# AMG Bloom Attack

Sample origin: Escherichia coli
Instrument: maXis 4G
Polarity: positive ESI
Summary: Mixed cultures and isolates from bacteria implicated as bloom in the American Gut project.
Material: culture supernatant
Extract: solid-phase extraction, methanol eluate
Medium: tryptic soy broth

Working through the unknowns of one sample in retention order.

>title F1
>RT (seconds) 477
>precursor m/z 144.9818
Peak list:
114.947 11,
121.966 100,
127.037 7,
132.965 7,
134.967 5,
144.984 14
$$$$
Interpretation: Ion formula probably C2H7ClO3P+. Some main peaks are unassigned, so the spectrum may be mixed.

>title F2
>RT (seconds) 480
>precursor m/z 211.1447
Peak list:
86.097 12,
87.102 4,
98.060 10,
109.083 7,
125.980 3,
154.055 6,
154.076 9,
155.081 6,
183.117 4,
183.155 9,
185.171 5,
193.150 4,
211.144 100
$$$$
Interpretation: C11H19N2O2+; most likely C11H18N2O2 as [M+H]+. No structure assigned.

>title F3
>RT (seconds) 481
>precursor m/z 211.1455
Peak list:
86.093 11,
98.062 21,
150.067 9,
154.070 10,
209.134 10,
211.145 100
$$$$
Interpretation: Composition C11H19N2O2+; not identified further. A better scan would help confirm this.

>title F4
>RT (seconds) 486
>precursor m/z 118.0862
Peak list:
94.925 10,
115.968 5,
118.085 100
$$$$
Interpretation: Ion formula probably C5H12NO2+. A better scan would help confirm this.

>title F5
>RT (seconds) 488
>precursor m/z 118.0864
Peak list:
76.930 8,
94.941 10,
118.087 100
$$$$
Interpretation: Ion formula probably C5H12NO2+.

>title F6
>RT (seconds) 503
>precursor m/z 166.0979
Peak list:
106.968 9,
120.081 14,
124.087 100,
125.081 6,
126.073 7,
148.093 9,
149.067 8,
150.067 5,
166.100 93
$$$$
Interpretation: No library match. Ranked ion formulas (unconfirmed): C8H12N3O+ (score 0.17, explains 53%). Precursor loses C2H2O to 124.087. Fragments with one fitting formula: 120.081 C8H10N+.

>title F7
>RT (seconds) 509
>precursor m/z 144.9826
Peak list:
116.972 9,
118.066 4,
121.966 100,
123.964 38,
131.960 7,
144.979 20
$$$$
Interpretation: Ion formula probably C5H2N2NaS+. A better scan would help confirm this. Some main peaks are unassigned, so the spectrum may be mixed.

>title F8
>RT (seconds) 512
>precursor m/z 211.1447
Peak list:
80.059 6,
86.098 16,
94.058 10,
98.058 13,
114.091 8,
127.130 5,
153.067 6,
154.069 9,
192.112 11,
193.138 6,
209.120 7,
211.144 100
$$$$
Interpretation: Ion formula probably C11H19N2O2+.

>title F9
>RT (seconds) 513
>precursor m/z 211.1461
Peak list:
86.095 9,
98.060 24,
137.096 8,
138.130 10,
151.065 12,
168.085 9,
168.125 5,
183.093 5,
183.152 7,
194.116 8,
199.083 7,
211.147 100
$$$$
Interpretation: Ion formula probably C11H19N2O2+.
Annotated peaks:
- 98.060 C5H8NO+
- 137.096 C9H13O+ (C2H6N2O lost)
- 138.130 C9H16N+ (C2H3NO2 lost)
- 194.116 C11H16NO2+ (NH3 lost)
- 211.147 C11H19N2O2+ (precursor)
Ranked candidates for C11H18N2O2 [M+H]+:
- 1-(2-oxo-2-piperidin-1-ylethyl)pyrrolidin-2-one, O=C(CN1CCCC1=O)N1CCCCC1 13%
- none of these 87%

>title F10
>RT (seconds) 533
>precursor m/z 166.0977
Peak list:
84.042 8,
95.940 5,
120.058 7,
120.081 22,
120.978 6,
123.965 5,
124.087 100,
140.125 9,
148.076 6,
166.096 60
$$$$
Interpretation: C8H12N3O+; most likely C8H11N3O as [M+H]+. No structure assigned.
Annotated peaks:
- 124.087 C6H10N3+ (C2H2O lost)
- 166.096 C8H12N3O+ (precursor)

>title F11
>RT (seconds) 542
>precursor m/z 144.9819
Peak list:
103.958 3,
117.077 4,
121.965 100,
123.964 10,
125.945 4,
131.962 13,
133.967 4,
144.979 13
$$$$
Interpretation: Reads as inorganic or metal-containing ion.

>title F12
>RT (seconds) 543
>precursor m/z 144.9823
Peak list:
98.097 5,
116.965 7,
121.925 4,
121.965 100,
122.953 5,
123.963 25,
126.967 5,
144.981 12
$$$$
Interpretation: Reads as inorganic or metal-containing ion.

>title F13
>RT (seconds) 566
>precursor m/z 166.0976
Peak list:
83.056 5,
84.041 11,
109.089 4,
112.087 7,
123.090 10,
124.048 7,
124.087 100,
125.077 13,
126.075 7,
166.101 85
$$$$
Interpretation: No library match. Ranked ion formulas (unconfirmed): C8H12N3O+ (score 0.12, explains 46%). Precursor loses C2H2O to 124.087.

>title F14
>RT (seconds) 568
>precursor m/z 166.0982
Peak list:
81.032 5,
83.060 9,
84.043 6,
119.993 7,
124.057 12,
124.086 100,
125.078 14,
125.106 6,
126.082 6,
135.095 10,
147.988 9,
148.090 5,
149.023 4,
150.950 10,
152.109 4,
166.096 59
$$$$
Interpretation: C8H12N3O+; most likely C8H11N3O as [M+H]+. No structure assigned. A better scan would help confirm this.
Annotated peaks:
- 83.060 C4H7N2+ (C4H5NO lost)
- 124.086 C6H10N3+ (C2H2O lost)
- 166.096 C8H12N3O+ (precursor)
Ranked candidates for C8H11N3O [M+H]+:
- CC(=O)Nc1cnc(C)nc1C (in silico) 6%
- N-(2,5-dimethylpyrimidin-4-yl)acetamide, CC(=O)Nc1nc(C)ncc1C (in silico) 5%
- N-(4,6-dimethylpyrimidin-2-yl)acetamide, CC(=O)Nc1nc(C)cc(C)n1 5%
- 1-(4,6-dimethyl-1,3,5-triazin-2-yl)propan-2-one, CC(=O)Cc1nc(C)nc(C)n1 5%
- none of these 79%

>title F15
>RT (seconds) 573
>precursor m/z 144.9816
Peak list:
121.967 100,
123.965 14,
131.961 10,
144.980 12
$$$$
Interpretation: Reads as inorganic or metal-containing ion.
